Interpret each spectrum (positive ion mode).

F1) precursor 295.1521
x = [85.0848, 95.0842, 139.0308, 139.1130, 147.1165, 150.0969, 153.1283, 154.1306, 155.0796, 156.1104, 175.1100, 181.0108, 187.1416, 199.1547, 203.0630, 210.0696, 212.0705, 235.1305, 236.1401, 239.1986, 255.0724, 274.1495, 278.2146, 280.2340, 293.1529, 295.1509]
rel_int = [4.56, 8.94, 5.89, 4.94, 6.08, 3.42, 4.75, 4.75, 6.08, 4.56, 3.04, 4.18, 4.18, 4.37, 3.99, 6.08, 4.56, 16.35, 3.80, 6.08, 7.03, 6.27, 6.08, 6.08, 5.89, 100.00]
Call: Tentative composition C14H24NaO5+. A better scan would help confirm this. Eluted at 4.4 min.

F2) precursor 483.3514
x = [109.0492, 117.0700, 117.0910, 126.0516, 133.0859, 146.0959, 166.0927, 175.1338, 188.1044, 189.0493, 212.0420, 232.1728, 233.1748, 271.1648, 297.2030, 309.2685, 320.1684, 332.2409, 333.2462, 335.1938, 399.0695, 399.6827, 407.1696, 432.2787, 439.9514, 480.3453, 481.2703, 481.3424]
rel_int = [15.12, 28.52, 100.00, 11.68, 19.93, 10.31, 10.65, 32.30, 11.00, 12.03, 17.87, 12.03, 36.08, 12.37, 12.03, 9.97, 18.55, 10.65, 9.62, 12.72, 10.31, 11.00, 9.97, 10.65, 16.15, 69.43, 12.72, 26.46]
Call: [M+H]+ of C24H50O9; best candidate, uncertain: PPG (8), CC(O)COC(C)COC(C)COC(C)COC(C)COC(C)COC(C)COC(C)CO. Eluted at 4.4 min.

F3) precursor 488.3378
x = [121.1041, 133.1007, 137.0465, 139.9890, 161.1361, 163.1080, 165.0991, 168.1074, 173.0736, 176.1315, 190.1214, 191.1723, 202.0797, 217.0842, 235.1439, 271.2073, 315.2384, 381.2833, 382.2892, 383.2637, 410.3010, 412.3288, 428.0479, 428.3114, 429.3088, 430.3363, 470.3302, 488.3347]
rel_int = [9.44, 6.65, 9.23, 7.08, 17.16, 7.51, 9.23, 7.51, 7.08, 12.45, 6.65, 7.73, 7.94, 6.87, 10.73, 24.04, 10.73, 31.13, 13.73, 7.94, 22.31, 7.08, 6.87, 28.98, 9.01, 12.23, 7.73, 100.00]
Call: Composition C29H46NO5+; not identified further. A better scan would help confirm this. Eluted at 4.5 min.

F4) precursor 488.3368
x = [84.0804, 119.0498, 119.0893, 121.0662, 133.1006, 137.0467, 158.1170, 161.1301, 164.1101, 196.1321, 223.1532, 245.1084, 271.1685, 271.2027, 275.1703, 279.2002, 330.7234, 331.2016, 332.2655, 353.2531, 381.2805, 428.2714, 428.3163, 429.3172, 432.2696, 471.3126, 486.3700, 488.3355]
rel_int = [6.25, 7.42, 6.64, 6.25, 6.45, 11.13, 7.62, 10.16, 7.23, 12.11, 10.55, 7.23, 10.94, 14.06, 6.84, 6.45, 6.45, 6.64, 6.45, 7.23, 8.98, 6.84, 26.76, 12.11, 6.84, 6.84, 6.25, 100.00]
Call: Tentative composition C29H46NO5+. Eluted at 4.5 min.

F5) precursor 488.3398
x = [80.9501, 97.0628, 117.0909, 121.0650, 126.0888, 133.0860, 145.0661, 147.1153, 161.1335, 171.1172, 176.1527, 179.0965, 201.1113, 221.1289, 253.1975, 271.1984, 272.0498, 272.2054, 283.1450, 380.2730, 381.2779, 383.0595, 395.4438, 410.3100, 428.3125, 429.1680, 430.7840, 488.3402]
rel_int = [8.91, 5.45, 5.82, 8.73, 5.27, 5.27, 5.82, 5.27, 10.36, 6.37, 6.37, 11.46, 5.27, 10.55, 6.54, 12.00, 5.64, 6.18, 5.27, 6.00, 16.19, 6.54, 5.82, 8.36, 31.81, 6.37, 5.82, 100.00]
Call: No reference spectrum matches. No formula scored well. Low-mass fragments fit 171.1172 C13H15+, 121.0650 C8H9O+. Eluted at 4.5 min.

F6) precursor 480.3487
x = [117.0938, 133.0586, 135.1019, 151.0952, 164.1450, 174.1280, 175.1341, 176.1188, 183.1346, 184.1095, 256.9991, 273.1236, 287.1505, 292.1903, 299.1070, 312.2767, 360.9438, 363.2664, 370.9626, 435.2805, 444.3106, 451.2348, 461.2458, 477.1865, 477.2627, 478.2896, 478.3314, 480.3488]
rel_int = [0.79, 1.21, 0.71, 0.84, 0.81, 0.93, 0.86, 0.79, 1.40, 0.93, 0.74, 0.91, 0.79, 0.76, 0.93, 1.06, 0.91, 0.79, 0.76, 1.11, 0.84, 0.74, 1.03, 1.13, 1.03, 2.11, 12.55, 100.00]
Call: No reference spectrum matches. No formula scored well. Low-mass fragments fit 174.1280 C12H16N+, 135.1019 C6H15O3+. Eluted at 4.5 min.

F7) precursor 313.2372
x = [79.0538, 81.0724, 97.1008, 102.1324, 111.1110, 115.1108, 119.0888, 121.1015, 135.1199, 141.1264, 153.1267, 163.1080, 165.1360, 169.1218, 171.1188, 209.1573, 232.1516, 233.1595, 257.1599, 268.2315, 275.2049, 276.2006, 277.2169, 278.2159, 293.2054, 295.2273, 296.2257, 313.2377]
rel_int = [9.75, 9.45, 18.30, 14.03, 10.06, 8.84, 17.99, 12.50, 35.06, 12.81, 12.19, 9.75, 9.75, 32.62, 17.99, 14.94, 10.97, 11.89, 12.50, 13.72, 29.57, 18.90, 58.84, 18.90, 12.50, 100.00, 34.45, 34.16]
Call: Likely formula C18H32O4 ([M+H]+, ion C18H33O4+). Eluted at 4.5 min.

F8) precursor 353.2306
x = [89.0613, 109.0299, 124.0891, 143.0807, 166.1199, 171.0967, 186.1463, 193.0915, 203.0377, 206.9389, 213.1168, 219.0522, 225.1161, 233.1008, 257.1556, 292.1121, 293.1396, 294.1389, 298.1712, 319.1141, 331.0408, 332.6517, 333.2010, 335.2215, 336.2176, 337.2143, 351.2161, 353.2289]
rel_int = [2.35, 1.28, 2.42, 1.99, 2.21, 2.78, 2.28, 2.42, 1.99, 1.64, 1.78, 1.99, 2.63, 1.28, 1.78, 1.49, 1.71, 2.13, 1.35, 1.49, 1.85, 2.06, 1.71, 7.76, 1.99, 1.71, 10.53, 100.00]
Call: Tentative composition C20H33O5+. A better scan would help confirm this. Eluted at 4.5 min.

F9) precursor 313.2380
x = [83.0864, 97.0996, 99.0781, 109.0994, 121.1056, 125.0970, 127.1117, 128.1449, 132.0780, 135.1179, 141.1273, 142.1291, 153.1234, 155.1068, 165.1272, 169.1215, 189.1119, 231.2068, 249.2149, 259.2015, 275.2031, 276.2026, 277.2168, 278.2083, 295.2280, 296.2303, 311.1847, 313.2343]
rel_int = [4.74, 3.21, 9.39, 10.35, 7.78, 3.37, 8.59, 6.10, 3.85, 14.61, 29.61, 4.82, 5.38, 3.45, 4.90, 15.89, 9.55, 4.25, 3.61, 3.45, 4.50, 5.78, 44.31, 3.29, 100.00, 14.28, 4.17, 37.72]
ann = ["", "", "", "", "", "", "C8H15O+ (C10H18O3 lost)", "", "", "", "C9H17O+ (C9H16O3 lost)", "", "", "", "C11H17O+ (C7H16O3 lost)", "C10H17O2+ (C8H16O2 lost)", "C9H17O4+ (C9H16 lost)", "", "", "", "", "", "C18H29O2+ (2 H2O lost)", "", "C18H31O3+ (H2O lost)", "", "", "C18H33O4+ precursor"]
Call: Likely formula C18H32O4 ([M+H]+, ion C18H33O4+). Likely class: Fatty Acyls. Confidence 0.84. Eluted at 4.6 min.

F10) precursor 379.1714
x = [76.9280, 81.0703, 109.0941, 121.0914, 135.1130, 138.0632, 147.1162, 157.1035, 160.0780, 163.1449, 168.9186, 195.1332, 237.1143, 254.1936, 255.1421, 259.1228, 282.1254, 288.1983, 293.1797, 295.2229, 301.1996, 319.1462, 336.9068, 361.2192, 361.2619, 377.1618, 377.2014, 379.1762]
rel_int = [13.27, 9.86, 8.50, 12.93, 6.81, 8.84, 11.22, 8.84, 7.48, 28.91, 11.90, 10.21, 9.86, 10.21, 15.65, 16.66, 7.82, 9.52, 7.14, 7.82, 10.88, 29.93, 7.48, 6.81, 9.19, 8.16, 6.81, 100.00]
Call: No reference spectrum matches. No formula scored well. Low-mass fragments fit 147.1162 C11H15+, 81.0703 C6H9+. Eluted at 4.6 min.

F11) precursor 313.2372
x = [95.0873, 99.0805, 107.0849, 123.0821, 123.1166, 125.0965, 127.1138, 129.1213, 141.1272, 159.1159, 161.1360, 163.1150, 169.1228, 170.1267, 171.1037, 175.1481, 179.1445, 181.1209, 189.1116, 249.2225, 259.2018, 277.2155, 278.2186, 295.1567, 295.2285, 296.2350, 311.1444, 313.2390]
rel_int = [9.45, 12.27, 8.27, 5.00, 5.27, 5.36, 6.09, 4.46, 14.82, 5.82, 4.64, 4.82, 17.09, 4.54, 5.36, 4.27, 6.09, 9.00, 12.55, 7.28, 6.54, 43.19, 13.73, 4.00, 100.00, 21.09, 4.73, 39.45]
ann = ["", "C6H11O+", "C8H11+", "", "C9H15+ (C9H18O4 lost)", "C8H13O+ (C10H20O3 lost)", "", "", "C9H17O+ (C9H16O3 lost)", "C12H15+ (C6H18O4 lost)", "", "", "C10H17O2+ (C8H16O2 lost)", "", "", "", "", "C11H17O2+ (C7H16O2 lost)", "C9H17O4+ (C9H16 lost)", "", "", "C18H29O2+ (2 H2O lost)", "", "", "", "", "", "C18H33O4+ precursor"]
Call: Likely formula C18H32O4 ([M+H]+, ion C18H33O4+). Confidence 0.72. Eluted at 4.6 min.

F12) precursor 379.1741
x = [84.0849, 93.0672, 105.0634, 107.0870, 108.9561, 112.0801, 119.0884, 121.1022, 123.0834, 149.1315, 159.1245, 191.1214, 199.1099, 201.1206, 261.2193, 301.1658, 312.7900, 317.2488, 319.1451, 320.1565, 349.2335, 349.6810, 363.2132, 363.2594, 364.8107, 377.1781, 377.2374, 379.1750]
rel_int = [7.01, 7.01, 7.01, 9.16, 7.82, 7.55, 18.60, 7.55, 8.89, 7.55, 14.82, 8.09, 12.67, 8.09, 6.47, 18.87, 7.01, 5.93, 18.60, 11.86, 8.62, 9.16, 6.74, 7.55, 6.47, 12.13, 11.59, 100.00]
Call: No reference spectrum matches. No formula scored well. Losses from the precursor: C6H12O6 to 199.1099. Low-mass fragments fit 149.1315 C11H17+. Eluted at 4.6 min.

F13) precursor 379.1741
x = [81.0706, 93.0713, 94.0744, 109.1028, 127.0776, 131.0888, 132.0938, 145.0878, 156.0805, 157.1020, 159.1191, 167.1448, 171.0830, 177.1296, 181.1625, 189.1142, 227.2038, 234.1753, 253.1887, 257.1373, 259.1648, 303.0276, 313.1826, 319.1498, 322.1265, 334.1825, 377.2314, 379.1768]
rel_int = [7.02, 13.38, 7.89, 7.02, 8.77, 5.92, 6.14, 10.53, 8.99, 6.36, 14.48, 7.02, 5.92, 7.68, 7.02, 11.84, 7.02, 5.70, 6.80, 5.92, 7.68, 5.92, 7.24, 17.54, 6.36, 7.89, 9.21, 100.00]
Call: Tentative composition C20H27O7+. A better scan would help confirm this. Eluted at 4.6 min.

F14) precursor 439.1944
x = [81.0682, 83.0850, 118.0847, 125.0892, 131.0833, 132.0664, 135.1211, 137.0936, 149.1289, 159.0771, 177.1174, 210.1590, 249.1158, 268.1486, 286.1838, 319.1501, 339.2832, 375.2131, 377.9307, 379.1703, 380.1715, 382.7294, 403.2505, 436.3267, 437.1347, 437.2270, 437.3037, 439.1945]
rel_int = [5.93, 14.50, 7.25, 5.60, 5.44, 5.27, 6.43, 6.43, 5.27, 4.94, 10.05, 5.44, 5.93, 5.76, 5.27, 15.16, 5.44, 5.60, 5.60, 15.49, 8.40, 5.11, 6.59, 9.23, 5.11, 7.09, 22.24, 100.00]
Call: Tentative composition C20H32NaO9+. A better scan would help confirm this. Eluted at 4.6 min.

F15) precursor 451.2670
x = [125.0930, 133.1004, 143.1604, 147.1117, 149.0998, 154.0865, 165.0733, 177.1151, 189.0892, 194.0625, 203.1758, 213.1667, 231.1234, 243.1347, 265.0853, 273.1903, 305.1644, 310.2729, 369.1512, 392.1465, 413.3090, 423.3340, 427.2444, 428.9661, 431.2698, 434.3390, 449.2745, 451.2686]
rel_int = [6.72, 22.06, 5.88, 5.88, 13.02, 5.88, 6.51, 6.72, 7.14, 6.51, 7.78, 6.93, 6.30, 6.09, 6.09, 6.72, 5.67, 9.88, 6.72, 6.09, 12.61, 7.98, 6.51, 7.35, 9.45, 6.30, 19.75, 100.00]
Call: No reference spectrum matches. No formula scored well. Low-mass fragments fit 154.0865 C8H12NO2+, 147.1117 C6H15N2O2+. Eluted at 4.6 min.

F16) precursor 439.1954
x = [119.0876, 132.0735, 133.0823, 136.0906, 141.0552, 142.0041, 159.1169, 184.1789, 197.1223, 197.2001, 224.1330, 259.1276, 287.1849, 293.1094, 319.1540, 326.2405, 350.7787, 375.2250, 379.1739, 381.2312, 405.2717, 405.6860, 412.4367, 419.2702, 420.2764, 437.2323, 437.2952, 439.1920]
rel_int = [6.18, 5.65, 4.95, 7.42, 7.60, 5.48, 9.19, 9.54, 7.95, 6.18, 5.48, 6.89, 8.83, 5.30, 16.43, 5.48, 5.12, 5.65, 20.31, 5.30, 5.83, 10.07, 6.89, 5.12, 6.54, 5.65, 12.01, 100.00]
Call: Tentative composition C20H32NaO9+. A better scan would help confirm this. Eluted at 4.6 min.

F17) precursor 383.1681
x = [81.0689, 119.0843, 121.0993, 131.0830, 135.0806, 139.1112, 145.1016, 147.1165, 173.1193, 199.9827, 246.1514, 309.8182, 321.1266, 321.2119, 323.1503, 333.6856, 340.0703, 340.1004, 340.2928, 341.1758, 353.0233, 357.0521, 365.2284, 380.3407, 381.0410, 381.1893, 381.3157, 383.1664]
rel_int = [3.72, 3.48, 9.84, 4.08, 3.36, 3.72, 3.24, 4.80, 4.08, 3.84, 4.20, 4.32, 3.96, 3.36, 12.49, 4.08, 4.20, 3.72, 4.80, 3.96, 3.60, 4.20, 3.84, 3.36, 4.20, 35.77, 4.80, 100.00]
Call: Tentative composition C17H28NaO8+. A better scan would help confirm this. Eluted at 4.6 min.

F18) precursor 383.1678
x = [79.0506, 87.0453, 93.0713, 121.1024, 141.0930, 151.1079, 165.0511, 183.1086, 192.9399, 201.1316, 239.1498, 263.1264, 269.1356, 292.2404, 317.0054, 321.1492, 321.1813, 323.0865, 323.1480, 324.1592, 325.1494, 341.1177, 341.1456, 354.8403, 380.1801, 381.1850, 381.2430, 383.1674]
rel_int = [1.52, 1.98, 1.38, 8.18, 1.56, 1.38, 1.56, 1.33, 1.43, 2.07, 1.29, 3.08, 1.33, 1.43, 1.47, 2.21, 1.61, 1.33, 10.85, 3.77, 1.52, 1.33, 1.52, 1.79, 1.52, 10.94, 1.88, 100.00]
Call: Tentative composition C17H28NaO8+. A better scan would help confirm this. Eluted at 4.7 min.

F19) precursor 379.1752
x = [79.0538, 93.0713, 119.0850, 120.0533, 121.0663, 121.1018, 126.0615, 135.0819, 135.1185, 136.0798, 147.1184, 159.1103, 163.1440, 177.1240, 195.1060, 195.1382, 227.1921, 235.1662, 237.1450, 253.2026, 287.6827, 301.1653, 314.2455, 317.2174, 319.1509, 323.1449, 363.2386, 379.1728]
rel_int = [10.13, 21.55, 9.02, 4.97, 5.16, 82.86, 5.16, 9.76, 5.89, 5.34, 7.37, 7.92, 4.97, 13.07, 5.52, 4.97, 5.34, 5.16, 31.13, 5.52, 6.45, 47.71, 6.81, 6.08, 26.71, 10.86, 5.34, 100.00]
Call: Composition C20H27O7+; not identified further. Eluted at 4.7 min.

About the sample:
Organism or sample type: Homo sapiens
MS platform: maXis
Study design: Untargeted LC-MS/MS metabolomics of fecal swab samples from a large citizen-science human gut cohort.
Material: feces
Clinical group: unhealthy (not otherwise specified)
Extract: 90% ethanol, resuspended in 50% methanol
Title: AmericanGut3K dataset
Keywords: Fecal
